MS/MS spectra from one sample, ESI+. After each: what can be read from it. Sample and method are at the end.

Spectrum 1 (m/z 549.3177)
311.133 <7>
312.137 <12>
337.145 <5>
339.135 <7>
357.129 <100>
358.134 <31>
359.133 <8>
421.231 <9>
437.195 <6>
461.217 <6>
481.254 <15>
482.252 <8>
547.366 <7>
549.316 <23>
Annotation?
Tentatively C=C(C)C(CC=C(C)C)CC1(CC=C(C)C)C(=O)C2=C(OC(C)C(C)C2=O)C(C(CCC)CC(=O)O)=C1O or a related isomer (C32H46O6, [M+Na]+). This scan alone may not settle the call. Confidence 0.51. Observed at 8.1 min.
Peaks: m/z 549.316 C32H46NaO6+ precursor; m/z 481.254 C27H38NaO6+ loss of C5H8; m/z 437.195 C24H30NaO6+; m/z 337.145 C21H21O4+
Structure candidates for C32H46O6 [M+Na]+, most likely first: C=C(C)C(CC=C(C)C)CC1(CC=C(C)C)C(=O)C2=C(OC(C)C(C)C2=O)C(C(CCC)CC(=O)O)=C1O (0.21); C=C(C)CCC1(CC2CC(C(=C)C)C2(C)C)C(=O)C2=C(OC(C)C(C)C2=O)C(C(CCC)CC(=O)O)=C1O (0.18); C=C(C)C1C(CC2(CC=C(C)C)C(=O)C(C(CCC)CC(=O)O)=C3OC(C)(C)CC(=O)C3=C2O)CC1(C)C (0.07); C=C(C)CCC(CC1(CC=C(C)C)C(=O)C(C(CCC)CC(=O)O)=C(O)C2=C1OC(C)C(C)C2=O)C(=C)C (0.05); not listed (0.49)

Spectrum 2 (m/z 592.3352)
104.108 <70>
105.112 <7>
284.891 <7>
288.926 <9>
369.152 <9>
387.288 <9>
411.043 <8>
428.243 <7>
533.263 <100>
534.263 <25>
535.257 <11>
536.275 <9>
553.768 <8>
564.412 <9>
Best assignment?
Probably LPC 22:5, C30H52NO7P, as [M+Na]+. Confidence 0.75. Observed at 6.3 min.
Peaks: m/z 536.275 C26H44NNaO7P+ loss of C4H8; m/z 534.263 C26H42NNaO7P+ loss of C4H10; m/z 533.263 C27H43NaO7P+ loss of C3H9N; m/z 104.108 C5H14NO+

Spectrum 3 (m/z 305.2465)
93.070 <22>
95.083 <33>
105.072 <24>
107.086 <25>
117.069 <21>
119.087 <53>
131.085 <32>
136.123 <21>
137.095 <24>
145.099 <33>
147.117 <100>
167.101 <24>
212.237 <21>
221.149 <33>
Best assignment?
Composition C20H33O2+; not identified further. Much of the strong signal is not assigned to this ion. Observed at 7.9 min.

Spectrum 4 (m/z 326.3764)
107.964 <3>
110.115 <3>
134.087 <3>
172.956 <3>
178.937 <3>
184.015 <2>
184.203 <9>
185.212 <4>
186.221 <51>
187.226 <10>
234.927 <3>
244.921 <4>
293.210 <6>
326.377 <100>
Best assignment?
Tentatively Didecyl-dimethylammonium, CCCCCCCCCC[N+](C)(C)CCCCCCCCCC or a related isomer (C22H48N, [M]+). Confidence 0.57. Observed at 6.9 min.
Peaks: m/z 326.377 C22H48N+ precursor; m/z 186.221 C12H28N+
Structure candidates for C22H48N [M]+, most likely first: Didecyl-dimethylammonium, CCCCCCCCCC[N+](C)(C)CCCCCCCCCC (0.57); not listed (0.43)

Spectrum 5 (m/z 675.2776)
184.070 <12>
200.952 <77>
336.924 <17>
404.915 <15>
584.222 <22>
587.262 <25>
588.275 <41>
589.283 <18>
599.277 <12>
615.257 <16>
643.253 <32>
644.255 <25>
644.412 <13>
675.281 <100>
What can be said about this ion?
Ion formula probably C36H44NaO11+. Confidence 0.56. Observed at 8.9 min.
Peaks: m/z 675.281 C36H44NaO11+ precursor; m/z 643.253 C35H40NaO10+ loss of CH4O; m/z 589.283 C35H41O8+ loss of CH3NaO3; m/z 200.952 C2HO11+

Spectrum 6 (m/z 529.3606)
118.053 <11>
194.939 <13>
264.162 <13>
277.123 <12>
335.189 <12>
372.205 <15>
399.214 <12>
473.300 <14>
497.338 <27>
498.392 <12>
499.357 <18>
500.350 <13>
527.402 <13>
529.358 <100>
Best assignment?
Ion formula probably C27H55NaO6P+. This ion alone may not settle the call. Observed at 7.1 min.

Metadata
Species named by the depositors: Scleractinia
Acquired on: maXis
Preparation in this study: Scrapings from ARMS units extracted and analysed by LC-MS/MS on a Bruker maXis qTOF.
Material: ARMS unit scrapings
Method: maXis qTOF LC-MS
Setting: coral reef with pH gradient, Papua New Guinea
Data set: Papua New Guinea pH gradient ARMS
Accession: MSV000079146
